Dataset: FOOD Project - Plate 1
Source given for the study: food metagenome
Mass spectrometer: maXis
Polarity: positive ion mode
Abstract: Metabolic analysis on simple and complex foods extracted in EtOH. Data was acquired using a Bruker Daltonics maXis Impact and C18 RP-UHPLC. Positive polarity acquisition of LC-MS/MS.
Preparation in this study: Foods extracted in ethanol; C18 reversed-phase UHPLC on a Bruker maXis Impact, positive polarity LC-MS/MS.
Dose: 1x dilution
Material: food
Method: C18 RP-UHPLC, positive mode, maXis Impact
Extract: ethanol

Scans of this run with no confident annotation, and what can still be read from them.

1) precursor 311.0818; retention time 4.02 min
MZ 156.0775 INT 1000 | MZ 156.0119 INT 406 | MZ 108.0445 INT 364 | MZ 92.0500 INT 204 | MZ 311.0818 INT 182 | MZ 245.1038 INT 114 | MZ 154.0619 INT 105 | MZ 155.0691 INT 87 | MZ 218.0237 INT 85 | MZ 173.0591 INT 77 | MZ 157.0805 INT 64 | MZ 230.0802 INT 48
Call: Likely Sulfadimethoxine, COc1cc(NS(=O)(=O)c2ccc(N)cc2)nc(OC)n1 (C12H14N4O4S, [M+H]+). (p = 0.79).
Assigned peaks: 92.0500 C6H6N+ (piece *c1ccc(N)cc1); 108.0445 C6H6NO+; 154.0619 C6H8N3O2+ (piece *Nc1cc(OC)nc(OC)n1); 156.0119 C6H6NO2S+ (piece *S(=O)(=O)c1ccc(N)cc1); 156.0775 C6H10N3O2+ (piece *Nc1cc(OC)nc(OC)n1); 218.0237 C6H8N3O4S+ (piece *S(=O)(=O)Nc1cc(OC)nc(OC)n1); 245.1038 C12H13N4O2+ (H2O2S lost); 311.0818 C12H15N4O4S+ (precursor)
Ranked candidates for C12H14N4O4S [M+H]+: Sulfadimethoxine, COc1cc(NS(=O)(=O)c2ccc(N)cc2)nc(OC)n1, p=79%; sulphamoprine, COc1cc(OC)nc(NS(=O)(=O)c2ccc(N)cc2)n1, p=9%; Sulfadoxine, COc1ncnc(NS(=O)(=O)c2ccc(N)cc2)c1OC, p=5%; none of these, p=7%

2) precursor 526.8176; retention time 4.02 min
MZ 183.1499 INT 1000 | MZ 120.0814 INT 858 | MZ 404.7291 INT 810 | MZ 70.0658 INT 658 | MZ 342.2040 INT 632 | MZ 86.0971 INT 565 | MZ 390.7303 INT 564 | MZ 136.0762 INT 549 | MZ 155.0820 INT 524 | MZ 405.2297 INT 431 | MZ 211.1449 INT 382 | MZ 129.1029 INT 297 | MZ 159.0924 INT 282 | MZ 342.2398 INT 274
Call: Low-mass fragments fit 159.0924 C10H11N2+, 155.0820 C7H11N2O2+, 136.0762 C8H10NO+, 86.0971 C5H12N+, 70.0658 C4H8N+.

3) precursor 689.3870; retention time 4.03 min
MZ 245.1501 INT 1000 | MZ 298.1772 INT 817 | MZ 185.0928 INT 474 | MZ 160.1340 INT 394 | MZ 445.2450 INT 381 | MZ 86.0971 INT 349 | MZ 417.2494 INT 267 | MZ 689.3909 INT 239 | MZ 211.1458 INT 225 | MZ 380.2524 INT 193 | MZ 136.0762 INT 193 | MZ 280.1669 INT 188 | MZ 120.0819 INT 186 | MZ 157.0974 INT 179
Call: Low-mass fragments fit 160.1340 C8H18NO2+, 157.0974 C7H13N2O2+, 136.0762 C8H10NO+, 86.0971 C5H12N+.

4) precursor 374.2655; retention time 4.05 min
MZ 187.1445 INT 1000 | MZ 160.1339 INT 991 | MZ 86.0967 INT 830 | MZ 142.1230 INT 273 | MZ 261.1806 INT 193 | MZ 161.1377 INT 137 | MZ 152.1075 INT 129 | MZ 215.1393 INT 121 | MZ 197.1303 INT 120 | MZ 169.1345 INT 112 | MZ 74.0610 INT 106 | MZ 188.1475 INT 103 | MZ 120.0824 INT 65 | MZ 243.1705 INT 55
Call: Best ion formula, uncertain: C18H36N3O5+. (p = 0.72).
Assigned peaks: 74.0610 C3H8NO+; 86.0967 C5H12N+; 142.1230 C8H16NO+; 152.1075 C9H14NO+; 160.1339 C8H18NO2+; 169.1345 C9H17N2O+; 187.1445 C9H19N2O2+; 215.1393 C10H19N2O3+; 243.1705 C12H23N2O3+; 261.1806 C12H25N2O4+

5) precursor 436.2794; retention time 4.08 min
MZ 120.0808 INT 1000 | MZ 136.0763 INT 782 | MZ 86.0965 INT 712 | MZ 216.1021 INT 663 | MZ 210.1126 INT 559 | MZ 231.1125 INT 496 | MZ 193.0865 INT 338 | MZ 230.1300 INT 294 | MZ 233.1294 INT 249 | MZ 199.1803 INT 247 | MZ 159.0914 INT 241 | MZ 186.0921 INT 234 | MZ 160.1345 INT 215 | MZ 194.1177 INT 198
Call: Low-mass fragments fit 159.0914 C10H11N2+, 136.0763 C8H10NO+, 86.0965 C5H12N+.

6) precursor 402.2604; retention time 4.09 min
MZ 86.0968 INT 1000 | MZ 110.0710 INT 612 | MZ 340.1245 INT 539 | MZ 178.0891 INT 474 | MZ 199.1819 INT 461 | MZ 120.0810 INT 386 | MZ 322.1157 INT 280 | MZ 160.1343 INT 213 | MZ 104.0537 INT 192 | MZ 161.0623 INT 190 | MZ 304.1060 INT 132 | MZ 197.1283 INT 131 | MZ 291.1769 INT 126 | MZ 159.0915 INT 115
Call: Precursor loses C8H13NO5 to 199.1819. Low-mass fragments fit 160.1343 C8H18NO2+, 159.0915 C10H11N2+, 110.0710 C5H8N3+, 86.0968 C5H12N+.

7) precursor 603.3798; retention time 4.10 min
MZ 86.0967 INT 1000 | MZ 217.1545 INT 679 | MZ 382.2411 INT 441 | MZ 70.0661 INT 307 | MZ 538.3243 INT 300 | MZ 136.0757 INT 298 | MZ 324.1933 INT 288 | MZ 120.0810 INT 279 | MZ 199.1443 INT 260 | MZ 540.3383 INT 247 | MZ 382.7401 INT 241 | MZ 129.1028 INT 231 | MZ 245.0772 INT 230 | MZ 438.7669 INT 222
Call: Low-mass fragments fit 86.0967 C5H12N+.

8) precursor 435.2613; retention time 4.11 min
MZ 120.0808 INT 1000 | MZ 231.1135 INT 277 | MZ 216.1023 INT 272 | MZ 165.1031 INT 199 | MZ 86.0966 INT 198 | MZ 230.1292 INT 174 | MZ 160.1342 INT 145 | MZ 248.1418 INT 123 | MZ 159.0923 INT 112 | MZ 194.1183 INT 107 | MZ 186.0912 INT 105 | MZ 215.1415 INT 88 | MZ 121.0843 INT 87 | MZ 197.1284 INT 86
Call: Best ion formula, uncertain: C22H35N4O5+. (p = 0.62).
Assigned peaks: 86.0966 C5H12N+; 159.0923 C10H11N2+; 160.1342 C8H18NO2+; 165.1031 C9H13N2O+; 186.0912 C12H12NO+; 194.1183 C11H16NO2+; 197.1284 C10H17N2O2+; 216.1023 C13H14NO2+; 230.1292 C13H16N3O+; 231.1135 C13H15N2O2+; 248.1418 C15H20O3+•
Ranked candidates for C22H34N4O5 [M+H]+: CCC(C)C(NC(=O)C(N)Cc1ccccc1)C(=O)NCC(=O)NC(C(=O)O)C(C)C, p=10%; none of these, p=90%

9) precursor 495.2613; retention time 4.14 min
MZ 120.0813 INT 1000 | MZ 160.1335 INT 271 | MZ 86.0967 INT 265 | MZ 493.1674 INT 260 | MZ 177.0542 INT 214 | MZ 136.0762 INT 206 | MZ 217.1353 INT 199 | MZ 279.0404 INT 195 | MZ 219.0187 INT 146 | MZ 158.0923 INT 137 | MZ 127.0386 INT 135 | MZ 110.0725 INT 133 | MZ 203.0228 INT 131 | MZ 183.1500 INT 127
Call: Low-mass fragments fit 160.1335 C8H18NO2+, 158.0923 C6H12N3O2+, 136.0762 C8H10NO+, 86.0967 C5H12N+.

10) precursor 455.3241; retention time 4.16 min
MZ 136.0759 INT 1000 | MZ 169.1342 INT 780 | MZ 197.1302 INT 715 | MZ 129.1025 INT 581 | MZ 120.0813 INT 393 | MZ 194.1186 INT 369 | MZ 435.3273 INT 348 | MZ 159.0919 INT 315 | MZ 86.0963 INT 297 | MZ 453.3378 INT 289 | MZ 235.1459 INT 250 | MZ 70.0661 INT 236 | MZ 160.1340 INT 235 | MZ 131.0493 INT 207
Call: Low-mass fragments fit 169.1342 C9H17N2O+, 160.1340 C8H18NO2+, 159.0919 C10H11N2+, 136.0759 C8H10NO+, 86.0963 C5H12N+.

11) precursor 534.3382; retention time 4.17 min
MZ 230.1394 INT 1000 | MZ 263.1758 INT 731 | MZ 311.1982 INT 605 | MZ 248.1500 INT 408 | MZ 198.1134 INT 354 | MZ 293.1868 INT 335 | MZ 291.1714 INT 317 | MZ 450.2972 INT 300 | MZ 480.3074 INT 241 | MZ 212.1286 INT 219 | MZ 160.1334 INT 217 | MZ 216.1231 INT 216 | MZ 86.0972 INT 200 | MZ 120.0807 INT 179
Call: Precursor loses 3 H2O to 480.3074. Low-mass fragments fit 160.1334 C8H18NO2+, 86.0972 C5H12N+.

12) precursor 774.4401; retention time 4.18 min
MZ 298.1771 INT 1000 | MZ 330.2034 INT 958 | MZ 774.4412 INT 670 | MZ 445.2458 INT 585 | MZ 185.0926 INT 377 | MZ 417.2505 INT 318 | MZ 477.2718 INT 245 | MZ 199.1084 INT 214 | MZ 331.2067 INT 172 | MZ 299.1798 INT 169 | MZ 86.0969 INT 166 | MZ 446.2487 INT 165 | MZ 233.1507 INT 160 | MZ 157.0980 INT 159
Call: Low-mass fragments fit 86.0969 C5H12N+.

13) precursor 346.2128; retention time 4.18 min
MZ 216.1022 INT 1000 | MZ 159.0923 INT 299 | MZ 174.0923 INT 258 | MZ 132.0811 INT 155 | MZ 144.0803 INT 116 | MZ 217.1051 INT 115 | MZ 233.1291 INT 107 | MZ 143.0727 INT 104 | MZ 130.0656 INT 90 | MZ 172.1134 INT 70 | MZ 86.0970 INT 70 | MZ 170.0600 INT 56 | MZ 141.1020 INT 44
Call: [M+H]+ of C19H27N3O3; a weak lead is CCOC(=O)C(Cc1c[nH]c2ccccc12)NC(=O)C(N)CC(C)C or something close to it. (p = 0.64).
Assigned peaks: 86.0970 C5H12N+; 130.0656 C9H8N+; 132.0811 C9H10N+; 141.1020 C7H13N2O+; 143.0727 C10H9N+•; 144.0803 C10H10N+; 159.0923 C10H11N2+; 170.0600 C11H8NO+; 172.1134 C12H14N+; 174.0923 C11H12NO+; 216.1022 C13H14NO2+; 233.1291 C13H17N2O2+
Ranked candidates for C19H27N3O3 [M+H]+: CCOC(=O)C(Cc1c[nH]c2ccccc12)NC(=O)C(N)CC(C)C, p=64%; CCOC(=O)C(Cc1c[nH]c2ccccc12)NC(=O)C(N)C(C)CC (in silico), p=4%; none of these, p=32%

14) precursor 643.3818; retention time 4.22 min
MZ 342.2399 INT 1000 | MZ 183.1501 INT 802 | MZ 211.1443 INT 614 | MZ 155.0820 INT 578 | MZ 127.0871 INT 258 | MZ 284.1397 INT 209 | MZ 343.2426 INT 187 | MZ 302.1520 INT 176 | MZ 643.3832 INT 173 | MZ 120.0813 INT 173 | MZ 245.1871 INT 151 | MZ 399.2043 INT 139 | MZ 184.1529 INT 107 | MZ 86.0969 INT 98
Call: [M+H]+ of C33H50N6O7; a weak lead is CCC(C)C(NC(=O)C1CCCN1C(=O)C(Cc1ccccc1)NC(=O)C1CCCN1C(=O)CN)C(=O)NC(CC(C)C)C(=O)O or something close to it. (p = 0.51).
Assigned peaks: 86.0969 C5H12N+; 127.0871 C6H11N2O+; 155.0820 C7H11N2O2+; 183.1501 C10H19N2O+; 211.1443 C11H19N2O2+; 245.1871 C12H25N2O3+; 284.1397 C16H18N3O2+; 342.2399 C17H32N3O4+; 399.2043 C21H27N4O4+; 643.3832 C33H51N6O7+ (precursor)
Ranked candidates for C33H50N6O7 [M+H]+: CCC(C)C(NC(=O)C(NC(=O)C1CCCN1C(=O)C(Cc1ccccc1)NC(=O)C1CCCN1C(=O)CN)C(C)CC)C(=O)O, p=20%; CCC(C)C(NC(=O)C1CCCN1C(=O)C(Cc1ccccc1)NC(=O)C1CCCN1C(=O)CN)C(=O)NC(CC(C)C)C(=O)O, p=8%; none of these, p=72%

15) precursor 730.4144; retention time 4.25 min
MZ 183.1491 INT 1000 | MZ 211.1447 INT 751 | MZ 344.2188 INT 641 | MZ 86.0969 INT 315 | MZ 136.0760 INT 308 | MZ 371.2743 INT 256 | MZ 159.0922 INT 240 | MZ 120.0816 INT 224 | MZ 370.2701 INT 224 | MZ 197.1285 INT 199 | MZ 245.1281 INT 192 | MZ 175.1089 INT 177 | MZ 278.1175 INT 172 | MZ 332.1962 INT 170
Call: Low-mass fragments fit 159.0922 C10H11N2+, 136.0760 C8H10NO+, 86.0969 C5H12N+.

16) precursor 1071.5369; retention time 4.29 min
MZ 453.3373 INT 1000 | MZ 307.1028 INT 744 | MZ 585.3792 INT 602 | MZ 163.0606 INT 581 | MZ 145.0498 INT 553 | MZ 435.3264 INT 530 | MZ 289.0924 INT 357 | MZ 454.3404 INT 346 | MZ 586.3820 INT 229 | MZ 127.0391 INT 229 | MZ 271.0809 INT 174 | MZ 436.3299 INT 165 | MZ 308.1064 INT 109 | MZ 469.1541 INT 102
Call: Best ion formula, uncertain: C53H83O22+. (p = 0.87).
Assigned peaks: 127.0391 C6H7O3+; 145.0498 C6H9O4+; 163.0606 C6H11O5+; 271.0809 C12H15O7+; 289.0924 C12H17O8+; 307.1028 C12H19O9+; 435.3264 C30H43O2+; 453.3373 C30H45O3+; 469.1541 C18H29O14+

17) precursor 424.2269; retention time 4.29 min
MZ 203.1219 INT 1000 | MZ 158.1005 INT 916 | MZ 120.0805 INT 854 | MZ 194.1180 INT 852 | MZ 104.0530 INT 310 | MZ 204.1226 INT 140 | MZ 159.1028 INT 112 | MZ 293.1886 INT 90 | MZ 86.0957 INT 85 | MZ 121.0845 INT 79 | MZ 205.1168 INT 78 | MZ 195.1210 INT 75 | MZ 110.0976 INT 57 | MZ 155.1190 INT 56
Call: Best ion formula, uncertain: C21H34N3O4S+. (p = 0.59).
Assigned peaks: 86.0957 C5H12N+; 104.0530 C4H10NS+; 110.0976 C7H12N+; 155.1190 C8H15N2O+; 158.1005 C8H16NS+; 194.1180 C11H16NO2+; 203.1219 C9H19N2OS+; 293.1886 C13H29N2O3S+

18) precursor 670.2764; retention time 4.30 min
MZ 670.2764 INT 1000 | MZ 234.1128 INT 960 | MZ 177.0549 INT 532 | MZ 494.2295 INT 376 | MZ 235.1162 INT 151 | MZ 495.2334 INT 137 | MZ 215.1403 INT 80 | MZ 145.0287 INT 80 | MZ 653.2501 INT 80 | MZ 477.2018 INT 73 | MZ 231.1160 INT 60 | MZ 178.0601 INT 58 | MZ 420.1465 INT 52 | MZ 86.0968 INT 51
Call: Formula candidates: C37H40N3O9+ (92% of fragment height). Top candidate: [M+H]+ of C37H39N3O9. Under C37H40N3O9+: main product ions: 653.2501 C37H37N2O9+, 494.2295 C27H32N3O6+, 477.2018 C27H29N2O6+, 420.1465 C24H22NO6+, 234.1128 C13H16NO3+, 215.1403 C10H19N2O3+, 177.0549 C10H9O3+, 145.0287 C9H5O2+, 86.0968 C5H12N+.

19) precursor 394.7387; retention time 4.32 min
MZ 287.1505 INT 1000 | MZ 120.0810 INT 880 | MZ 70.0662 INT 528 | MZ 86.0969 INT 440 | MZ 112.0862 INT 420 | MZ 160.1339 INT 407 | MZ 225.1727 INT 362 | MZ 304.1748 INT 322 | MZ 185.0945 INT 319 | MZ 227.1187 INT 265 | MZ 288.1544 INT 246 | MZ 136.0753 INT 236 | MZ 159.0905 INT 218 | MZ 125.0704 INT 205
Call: Low-mass fragments fit 160.1339 C8H18NO2+, 86.0969 C5H12N+.

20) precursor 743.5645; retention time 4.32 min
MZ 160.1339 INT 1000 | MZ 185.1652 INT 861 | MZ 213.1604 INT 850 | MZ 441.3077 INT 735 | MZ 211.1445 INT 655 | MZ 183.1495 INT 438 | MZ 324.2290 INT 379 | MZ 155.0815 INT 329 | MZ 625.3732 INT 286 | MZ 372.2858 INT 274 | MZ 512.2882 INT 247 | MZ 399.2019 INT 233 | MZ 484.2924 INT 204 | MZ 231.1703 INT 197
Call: Best ion formula, uncertain: C38H75N6O8+. Another ion of the same compound would help confirm this. (p = 0.72).
Assigned peaks: 155.0815 C7H11N2O2+; 160.1339 C8H18NO2+; 183.1495 C10H19N2O+; 185.1652 C10H21N2O+; 211.1445 C11H19N2O2+; 213.1604 C11H21N2O2+; 231.1703 C11H23N2O3+; 324.2290 C17H30N3O3+; 372.2858 C19H38N3O4+; 441.3077 C22H41N4O5+; 484.2924 C25H42NO8+

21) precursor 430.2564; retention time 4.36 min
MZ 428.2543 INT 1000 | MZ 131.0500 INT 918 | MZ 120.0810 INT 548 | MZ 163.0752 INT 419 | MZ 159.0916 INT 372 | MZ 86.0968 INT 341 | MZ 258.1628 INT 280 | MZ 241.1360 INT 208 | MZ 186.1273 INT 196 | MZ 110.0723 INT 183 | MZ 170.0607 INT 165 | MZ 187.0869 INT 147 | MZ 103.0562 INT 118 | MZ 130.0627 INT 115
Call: Low-mass fragments fit 159.0916 C10H11N2+, 86.0968 C5H12N+.

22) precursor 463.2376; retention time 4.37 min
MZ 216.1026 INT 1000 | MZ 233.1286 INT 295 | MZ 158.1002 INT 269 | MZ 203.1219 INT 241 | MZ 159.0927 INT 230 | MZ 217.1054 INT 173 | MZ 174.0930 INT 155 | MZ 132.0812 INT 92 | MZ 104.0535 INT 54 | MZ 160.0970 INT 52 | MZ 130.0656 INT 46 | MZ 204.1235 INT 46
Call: Low-mass fragments fit 159.0927 C10H11N2+, 132.0812 C9H10N+. Formula candidates: C23H35N4O4S+ (97% of fragment height).

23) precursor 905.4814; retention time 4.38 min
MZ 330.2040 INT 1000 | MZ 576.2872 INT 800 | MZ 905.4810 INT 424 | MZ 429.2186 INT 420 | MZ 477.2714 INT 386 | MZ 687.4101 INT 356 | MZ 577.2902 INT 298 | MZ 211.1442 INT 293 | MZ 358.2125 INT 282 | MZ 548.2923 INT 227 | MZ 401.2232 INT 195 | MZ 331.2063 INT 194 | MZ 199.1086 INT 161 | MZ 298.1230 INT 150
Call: [M+H]+ of C46H64N8O11; a weak lead is CC(NC(=O)C(N)C(C)C)C(=O)N1CCCC1C(=O)NC(Cc1ccccc1)C(=O)N1CCCC1C(=O)NC(CCC(=O)O)C(=O)NC(C(=O)NC(Cc1ccccc1)C(=O)O)C(C)C or something close to it. A better scan would help confirm this. (p = 0.59).
Assigned peaks: 199.1086 C9H15N2O3+; 211.1442 C11H19N2O2+; 298.1230 C21H16NO+; 358.2125 C20H28N3O3+; 905.4810 C46H65N8O11+ (precursor)
Ranked candidates for C46H64N8O11 [M+H]+: CC(NC(=O)C(N)C(C)C)C(=O)N1CCCC1C(=O)NC(Cc1ccccc1)C(=O)N1CCCC1C(=O)NC(CCC(=O)O)C(=O)NC(C(=O)NC(Cc1ccccc1)C(=O)O)C(C)C, p=59%; none of these, p=41%

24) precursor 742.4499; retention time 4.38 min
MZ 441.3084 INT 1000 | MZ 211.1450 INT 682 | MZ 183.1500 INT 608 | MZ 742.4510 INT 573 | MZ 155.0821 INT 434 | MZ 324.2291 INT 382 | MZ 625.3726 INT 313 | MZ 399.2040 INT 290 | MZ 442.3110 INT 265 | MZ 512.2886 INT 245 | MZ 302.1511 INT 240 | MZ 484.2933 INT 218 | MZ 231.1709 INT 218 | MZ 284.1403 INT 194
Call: [M+H]+ of C38H59N7O8; a weak lead is CCC(C)C(NC(=O)C(NC(=O)C1CCCN1C(=O)C(Cc1ccccc1)NC(=O)C1CCCN1C(=O)CN)C(C)CC)C(=O)NC(C(=O)O)C(C)C or something close to it. (p = 0.52).
Assigned peaks: 155.0821 C7H11N2O2+; 183.1500 C10H19N2O+; 211.1450 C11H19N2O2+; 231.1709 C11H23N2O3+; 284.1403 C16H18N3O2+; 302.1511 C16H20N3O3+; 324.2291 C17H30N3O3+; 441.3084 C22H41N4O5+; 512.2886 C27H38N5O5+; 742.4510 C38H60N7O8+ (precursor)
Ranked candidates for C38H59N7O8 [M+H]+: CCC(C)C(NC(=O)C(NC(=O)C1CCCN1C(=O)C(Cc1ccccc1)NC(=O)C1CCCN1C(=O)CN)C(C)CC)C(=O)NC(C(=O)O)C(C)C, p=42%; CCC(C)C(NC(=O)C1CCCN1C(=O)C(Cc1ccccc1)NC(=O)C1CCCN1C(=O)CN)C(=O)NC(CC(C)C)C(=O)NC(C(=O)O)C(C)C, p=12%; none of these, p=46%

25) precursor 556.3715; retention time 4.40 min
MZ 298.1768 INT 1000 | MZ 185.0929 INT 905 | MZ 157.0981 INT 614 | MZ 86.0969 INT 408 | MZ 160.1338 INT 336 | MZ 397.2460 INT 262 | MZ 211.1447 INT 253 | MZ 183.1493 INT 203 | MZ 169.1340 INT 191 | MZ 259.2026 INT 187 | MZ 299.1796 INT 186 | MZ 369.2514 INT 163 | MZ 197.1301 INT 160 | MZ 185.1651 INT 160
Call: Best ion formula, uncertain: C27H50N5O7+. (p = 0.59).
Assigned peaks: 86.0969 C5H12N+; 157.0981 C7H13N2O2+; 160.1338 C8H18NO2+; 169.1340 C9H17N2O+; 183.1493 C10H19N2O+; 185.0929 C8H13N2O3+; 185.1651 C10H21N2O+; 211.1447 C11H19N2O2+; 259.2026 C13H27N2O3+; 298.1768 C14H24N3O4+; 369.2514 C18H33N4O4+; 397.2460 C19H33N4O5+

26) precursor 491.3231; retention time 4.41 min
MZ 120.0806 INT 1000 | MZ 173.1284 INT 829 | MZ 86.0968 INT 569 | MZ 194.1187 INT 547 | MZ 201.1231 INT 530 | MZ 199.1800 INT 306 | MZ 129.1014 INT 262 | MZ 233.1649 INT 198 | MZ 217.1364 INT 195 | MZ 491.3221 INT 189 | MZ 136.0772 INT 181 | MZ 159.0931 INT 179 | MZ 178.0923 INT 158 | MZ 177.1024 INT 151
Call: Likely formula C24H44N4O5 ([M+Na]+, ion C24H44N4NaO5+). Another ion of the same compound would help confirm this. (p = 0.88).
Assigned peaks: 86.0968 C5H12N+; 173.1284 C8H17N2O2+; 177.1024 C10H13N2O+; 194.1187 C11H16NO2+; 199.1800 C11H23N2O+; 201.1231 C9H17N2O3+; 233.1649 C14H21N2O+; 491.3221 C24H44N4NaO5+ (precursor)

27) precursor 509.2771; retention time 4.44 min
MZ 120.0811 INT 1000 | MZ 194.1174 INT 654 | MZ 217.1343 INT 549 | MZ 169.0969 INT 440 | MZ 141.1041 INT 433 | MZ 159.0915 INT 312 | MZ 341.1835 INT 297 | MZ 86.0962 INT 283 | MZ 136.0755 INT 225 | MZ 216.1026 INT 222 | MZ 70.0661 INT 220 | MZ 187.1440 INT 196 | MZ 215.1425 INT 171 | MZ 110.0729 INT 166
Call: Low-mass fragments fit 159.0915 C10H11N2+, 86.0962 C5H12N+.

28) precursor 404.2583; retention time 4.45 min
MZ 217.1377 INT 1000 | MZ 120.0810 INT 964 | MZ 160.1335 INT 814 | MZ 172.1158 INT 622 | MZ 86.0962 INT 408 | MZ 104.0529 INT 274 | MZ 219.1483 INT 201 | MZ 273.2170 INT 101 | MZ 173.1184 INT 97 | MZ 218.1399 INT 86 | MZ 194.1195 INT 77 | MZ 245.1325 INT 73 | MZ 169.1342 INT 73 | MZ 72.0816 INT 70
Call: Likely formula C19H37N3O4S ([M+H]+, ion C19H38N3O4S+). (p = 0.83).
Assigned peaks: 72.0816 C4H10N+; 86.0962 C5H12N+; 104.0529 C4H10NS+; 160.1335 C8H18NO2+; 169.1342 C9H17N2O+; 172.1158 C9H18NS+; 217.1377 C10H21N2OS+; 245.1325 C11H21N2O2S+; 273.2170 C14H29N2O3+
Ranked candidates for C19H37N3O4S [M+H]+: CCOC(=O)C(NC(=O)C(CC(C)C)NC(=O)C(N)CCSC)C(C)CC (in silico), p=8%; CCOC(=O)C(CC(C)C)NC(=O)C(CC(C)C)NC(=O)C(N)CCSC (in silico), p=8%; none of these, p=84%

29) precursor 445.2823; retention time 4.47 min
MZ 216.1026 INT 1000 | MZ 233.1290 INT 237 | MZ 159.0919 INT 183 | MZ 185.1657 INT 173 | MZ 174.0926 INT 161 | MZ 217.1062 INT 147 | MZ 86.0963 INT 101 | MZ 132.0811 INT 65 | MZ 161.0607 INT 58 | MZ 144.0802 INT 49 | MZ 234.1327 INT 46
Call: Likely formula C24H36N4O4 ([M+H]+, ion C24H37N4O4+). Class: Carboxylic acids and derivatives. (p = 0.87).
Assigned peaks: 86.0963 C5H12N+; 132.0811 C9H10N+; 144.0802 C10H10N+; 159.0919 C10H11N2+; 161.0607 C10H9O2+; 174.0926 C11H12NO+; 185.1657 C10H21N2O+; 216.1026 C13H14NO2+; 233.1290 C13H17N2O2+
